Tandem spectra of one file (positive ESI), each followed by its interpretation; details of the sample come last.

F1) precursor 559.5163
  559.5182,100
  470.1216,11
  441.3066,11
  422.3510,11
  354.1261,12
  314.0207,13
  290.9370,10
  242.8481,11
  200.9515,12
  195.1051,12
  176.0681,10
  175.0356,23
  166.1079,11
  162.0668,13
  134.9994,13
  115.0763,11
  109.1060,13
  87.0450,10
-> Tentative composition C34H68N2NaO2+. This ion alone may not settle the call. RT 10.4 min.

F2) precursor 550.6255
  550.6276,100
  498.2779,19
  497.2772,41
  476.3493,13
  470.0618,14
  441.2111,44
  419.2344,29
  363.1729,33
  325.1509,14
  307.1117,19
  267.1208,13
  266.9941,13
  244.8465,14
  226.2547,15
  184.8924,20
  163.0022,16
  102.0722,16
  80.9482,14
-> Tentative composition C38H80N+. This scan alone may not settle the call. Much of the strong signal is not assigned to this ion. RT 10.5 min.

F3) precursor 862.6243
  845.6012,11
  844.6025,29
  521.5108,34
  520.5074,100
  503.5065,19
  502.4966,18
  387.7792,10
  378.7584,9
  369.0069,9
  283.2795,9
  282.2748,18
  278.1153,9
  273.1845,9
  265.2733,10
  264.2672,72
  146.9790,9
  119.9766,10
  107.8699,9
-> Likely formula C46H87NO13 ([M+H]+, ion C46H88NO13+). Class: Sphingolipids. Estimated probability 0.90. RT 10.4 min.
Peak formulas, by exact mass: 264.2672 C18H34N+; 273.1845 C18H25O2+; 502.4966 C34H64NO+; 520.5074 C34H66NO2+; 845.6012 C46H85O13+ (NH3 lost)

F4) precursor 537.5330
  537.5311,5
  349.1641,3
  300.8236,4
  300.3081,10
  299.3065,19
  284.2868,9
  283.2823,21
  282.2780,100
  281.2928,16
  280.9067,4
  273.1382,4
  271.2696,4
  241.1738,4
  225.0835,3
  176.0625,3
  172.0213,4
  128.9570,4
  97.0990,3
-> Likely formula C34H68N2O2 ([M+H]+, ion C34H69N2O2+). This scan alone may not settle the call. Estimated probability 0.78. RT 10.5 min.
Chance of each structure for C34H68N2O2 [M+H]+: N-[2-(hexadecanoylamino)ethyl]hexadecanamide, CCCCCCCCCCCCCCCC(=O)NCCNC(=O)CCCCCCCCCCCCCCC 22%; 2-hexyl-N-[2-(2-hexyldecanoylamino)ethyl]decanamide, CCCCCCCCC(CCCCCC)C(=O)NCCNC(=O)C(CCCCCC)CCCCCCCC 3%; something else 75%
Peak formulas, by exact mass: 282.2780 C18H36NO+; 299.3065 C18H39N2O+; 537.5311 C34H69N2O2+ (precursor)

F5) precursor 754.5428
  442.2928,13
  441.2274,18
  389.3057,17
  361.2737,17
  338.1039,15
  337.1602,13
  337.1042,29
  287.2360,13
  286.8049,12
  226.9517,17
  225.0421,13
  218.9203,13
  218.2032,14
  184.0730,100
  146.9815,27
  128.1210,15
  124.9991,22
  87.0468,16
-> No confident formula. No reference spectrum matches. RT 10.2 min.

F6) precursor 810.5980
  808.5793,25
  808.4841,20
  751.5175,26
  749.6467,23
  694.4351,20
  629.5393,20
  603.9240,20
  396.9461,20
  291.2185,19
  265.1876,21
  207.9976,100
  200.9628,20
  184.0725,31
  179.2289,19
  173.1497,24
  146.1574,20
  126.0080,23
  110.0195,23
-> Tentative composition C46H85NO8P+. Much of the strong signal is not assigned to this ion. RT 10.2 min.

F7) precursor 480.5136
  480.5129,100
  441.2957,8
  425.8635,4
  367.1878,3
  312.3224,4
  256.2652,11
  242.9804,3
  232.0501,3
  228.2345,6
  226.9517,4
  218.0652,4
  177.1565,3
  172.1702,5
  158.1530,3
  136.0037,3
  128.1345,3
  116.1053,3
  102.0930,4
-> Tentative composition C32H66NO+. RT 10.3 min.

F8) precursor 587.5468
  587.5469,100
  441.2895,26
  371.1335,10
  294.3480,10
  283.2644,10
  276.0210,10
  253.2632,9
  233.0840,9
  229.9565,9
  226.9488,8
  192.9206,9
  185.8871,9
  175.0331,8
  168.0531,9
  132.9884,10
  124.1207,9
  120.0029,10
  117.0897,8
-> Tentative composition C36H72N2NaO2+. This ion alone may not settle the call. RT 10.3 min.

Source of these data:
Source: Homo sapiens
MS platform: maXis
Preparation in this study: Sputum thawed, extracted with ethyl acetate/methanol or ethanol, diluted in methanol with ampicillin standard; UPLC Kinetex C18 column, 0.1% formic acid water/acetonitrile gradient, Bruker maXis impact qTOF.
Sample: method: C18 reversed-phase, positive ESI, maXis qTOF; material: sputum
Data set: Cross Sectional CF Sputum Samples
